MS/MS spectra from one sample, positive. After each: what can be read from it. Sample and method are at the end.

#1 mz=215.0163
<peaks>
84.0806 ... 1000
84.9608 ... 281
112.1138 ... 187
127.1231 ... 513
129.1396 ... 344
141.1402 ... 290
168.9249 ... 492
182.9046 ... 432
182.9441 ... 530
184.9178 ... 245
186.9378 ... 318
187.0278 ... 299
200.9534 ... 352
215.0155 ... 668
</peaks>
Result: No annotation. The spectrum may be mixed. Observed at 518 s. Collision energy 32.

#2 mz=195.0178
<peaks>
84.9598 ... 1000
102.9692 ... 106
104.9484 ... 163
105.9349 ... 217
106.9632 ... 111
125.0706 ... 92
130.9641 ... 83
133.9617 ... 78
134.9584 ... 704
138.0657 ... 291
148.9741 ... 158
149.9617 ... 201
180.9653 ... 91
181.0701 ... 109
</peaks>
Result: Likely inorganic or metal-containing ion. The spectrum may be mixed. Observed at 519 s. Collision energy 32.

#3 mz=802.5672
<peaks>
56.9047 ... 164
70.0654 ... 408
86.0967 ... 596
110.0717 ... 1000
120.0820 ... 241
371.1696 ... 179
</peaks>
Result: Fragments with one fitting formula: 110.0717 C5H8N3+, 86.0967 C5H12N+, 70.0654 C4H8N+. Often a marker: 110.0717 (histidine immonium), 86.0967 (leucine or isoleucine immonium), 70.0654 (proline immonium); isomers are possible. The spectrum may be mixed. Observed at 519 s. Collision energy 32.

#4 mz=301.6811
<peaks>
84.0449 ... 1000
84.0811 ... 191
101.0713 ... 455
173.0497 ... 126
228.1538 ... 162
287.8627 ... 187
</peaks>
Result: Fragments with one fitting formula: 101.0713 C4H9N2O+, 84.0811 C5H10N+, 84.0449 C4H6NO+. Often a marker: 84.0811 (lysine or pipecolate immonium), 84.0449 (glutamate or glutamine fragment); isomers are possible. The spectrum may be mixed. Observed at 519 s. Collision energy 32.

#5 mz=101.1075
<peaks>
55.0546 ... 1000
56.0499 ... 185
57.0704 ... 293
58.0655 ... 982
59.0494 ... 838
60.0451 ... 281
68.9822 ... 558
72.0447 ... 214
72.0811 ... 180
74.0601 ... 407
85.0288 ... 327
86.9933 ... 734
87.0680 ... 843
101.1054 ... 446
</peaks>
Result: Composition C5H13N2+; not identified further. Another ion of the same compound would help confirm this. Much of the strong signal is not assigned to this ion. The spectrum may be mixed. Observed at 520 s. Collision energy 32.

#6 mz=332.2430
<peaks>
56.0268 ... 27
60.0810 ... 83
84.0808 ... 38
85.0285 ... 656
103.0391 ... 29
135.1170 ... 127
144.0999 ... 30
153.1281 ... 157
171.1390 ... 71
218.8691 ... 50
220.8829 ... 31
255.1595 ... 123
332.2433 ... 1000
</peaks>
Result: Likely the lipid CAR 10:0;O (C17H33NO5, [M+H]+). The spectrum may be mixed. Observed at 521 s. Collision energy 32.
Peak formulas, by exact mass: 60.0810 C3H10N+ | 84.0808 C5H10N+ | 85.0285 C4H5O2+ | 103.0391 C4H7O3+ | 135.1170 C10H15+ | 153.1281 C10H17O+ | 171.1390 C10H19O2+ | 255.1595 C14H23O4+ | 332.2433 C17H34NO5+ precursor

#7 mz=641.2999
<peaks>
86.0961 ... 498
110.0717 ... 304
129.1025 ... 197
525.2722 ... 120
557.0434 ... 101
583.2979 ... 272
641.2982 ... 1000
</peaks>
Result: Fragments with one fitting formula: 129.1025 C6H13N2O+, 110.0717 C5H8N3+, 86.0961 C5H12N+. Often a marker: 110.0717 (histidine immonium), 86.0961 (leucine or isoleucine immonium); isomers are possible. The spectrum may be mixed. Observed at 522 s. Collision energy 32.

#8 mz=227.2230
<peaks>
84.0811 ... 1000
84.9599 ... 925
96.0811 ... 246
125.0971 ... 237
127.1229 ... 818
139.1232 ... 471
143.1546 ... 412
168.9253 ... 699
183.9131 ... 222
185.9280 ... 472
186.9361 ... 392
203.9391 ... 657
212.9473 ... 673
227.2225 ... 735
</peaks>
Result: Ion formula probably C12H27N4+. The spectrum may be mixed. Observed at 525 s. Collision energy 32.

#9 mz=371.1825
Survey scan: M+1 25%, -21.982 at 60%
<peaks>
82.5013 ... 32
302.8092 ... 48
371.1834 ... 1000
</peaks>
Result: Composition C20H28NaO5+; not identified further. Another ion of the same compound would help confirm this. Observed at 526 s. Collision energy 32.

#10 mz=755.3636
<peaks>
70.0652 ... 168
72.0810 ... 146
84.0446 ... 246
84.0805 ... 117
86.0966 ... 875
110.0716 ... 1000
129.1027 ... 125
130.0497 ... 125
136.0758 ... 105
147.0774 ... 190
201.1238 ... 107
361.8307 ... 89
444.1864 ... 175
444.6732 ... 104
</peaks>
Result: Fragments with one fitting formula: 136.0758 C8H10NO+, 130.0497 C5H8NO3+, 129.1027 C6H13N2O+, 110.0716 C5H8N3+, 86.0966 C5H12N+, 84.0805 C5H10N+, 84.0446 C4H6NO+, 72.0810 C4H10N+, 70.0652 C4H8N+. Often a marker: 110.0716 (histidine immonium), 86.0966 (leucine or isoleucine immonium), 84.0446 (glutamate or glutamine fragment); isomers are possible. The spectrum may be mixed. Observed at 526 s. Collision energy 32.

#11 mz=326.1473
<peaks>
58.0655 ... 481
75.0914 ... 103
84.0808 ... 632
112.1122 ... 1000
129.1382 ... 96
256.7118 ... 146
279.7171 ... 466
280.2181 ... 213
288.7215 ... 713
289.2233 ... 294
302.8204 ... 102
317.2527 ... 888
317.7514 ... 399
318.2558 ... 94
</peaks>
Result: Fragments with one fitting formula: 112.1122 C7H14N+, 84.0808 C5H10N+, 75.0914 C3H11N2+, 58.0655 C3H8N+. Often a marker: 84.0808 (lysine or pipecolate immonium); isomers are possible. The spectrum may be mixed. Observed at 526 s. Collision energy 32.

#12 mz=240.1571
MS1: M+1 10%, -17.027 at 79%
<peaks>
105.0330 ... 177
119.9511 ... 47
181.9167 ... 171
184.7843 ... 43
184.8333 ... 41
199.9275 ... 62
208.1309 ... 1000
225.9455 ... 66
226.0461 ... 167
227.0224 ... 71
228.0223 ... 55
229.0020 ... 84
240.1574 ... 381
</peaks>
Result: Ion formula probably C11H23NNaO3+. Another ion of the same compound would help confirm this. Observed at 527 s. Collision energy 32.
Peak formulas, by exact mass: 208.1309 C10H19NNaO2+ | 240.1574 C11H23NNaO3+ precursor

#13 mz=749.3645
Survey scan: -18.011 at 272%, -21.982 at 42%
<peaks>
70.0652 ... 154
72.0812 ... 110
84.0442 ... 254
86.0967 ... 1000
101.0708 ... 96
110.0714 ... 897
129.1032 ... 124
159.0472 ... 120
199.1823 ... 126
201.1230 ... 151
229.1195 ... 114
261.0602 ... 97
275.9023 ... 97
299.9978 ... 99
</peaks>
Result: Fragments with one fitting formula: 110.0714 C5H8N3+, 101.0708 C4H9N2O+, 86.0967 C5H12N+, 84.0442 C4H6NO+, 72.0812 C4H10N+, 70.0652 C4H8N+. Often a marker: 110.0714 (histidine immonium), 86.0967 (leucine or isoleucine immonium), 84.0442 (glutamate or glutamine fragment); isomers are possible. Observed at 528 s. Collision energy 32.

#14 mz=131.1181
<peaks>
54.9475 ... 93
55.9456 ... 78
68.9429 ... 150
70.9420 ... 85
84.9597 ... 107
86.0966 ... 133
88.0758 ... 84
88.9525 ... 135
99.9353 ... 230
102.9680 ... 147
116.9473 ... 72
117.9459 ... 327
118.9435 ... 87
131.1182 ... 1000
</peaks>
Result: Likely inorganic or metal-containing ion. The spectrum may be mixed. Observed at 528 s. Collision energy 32.

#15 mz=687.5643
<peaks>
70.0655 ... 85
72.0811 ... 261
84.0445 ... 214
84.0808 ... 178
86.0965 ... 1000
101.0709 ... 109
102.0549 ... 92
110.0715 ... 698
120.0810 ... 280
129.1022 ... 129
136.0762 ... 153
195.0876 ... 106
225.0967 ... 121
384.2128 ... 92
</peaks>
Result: Fragments with one fitting formula: 136.0762 C8H10NO+, 129.1022 C6H13N2O+, 120.0810 C8H10N+, 110.0715 C5H8N3+, 102.0549 C4H8NO2+, 101.0709 C4H9N2O+, 86.0965 C5H12N+, 84.0808 C5H10N+, 84.0445 C4H6NO+, 72.0811 C4H10N+, 70.0655 C4H8N+. Often a marker: 136.0762 (tyrosine immonium), 120.0810 (phenylalanine immonium), 110.0715 (histidine immonium); isomers are possible. The spectrum may be mixed. Observed at 529 s. Collision energy 32.

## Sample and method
Species: Homo sapiens
Instrument: Thermo Q Exactive HF-X Orbitrap
Preparation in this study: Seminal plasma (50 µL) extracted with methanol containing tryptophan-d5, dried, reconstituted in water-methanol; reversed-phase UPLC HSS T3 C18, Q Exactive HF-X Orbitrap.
Sample metadata: material: seminal plasma; birth outcome: Not-live birth; clinical group: low semen quality; chromatography: Reversed phase; Acquity UPLC HSS T3 C18 (100 x 2.1mm, 1.8um)
Dataset: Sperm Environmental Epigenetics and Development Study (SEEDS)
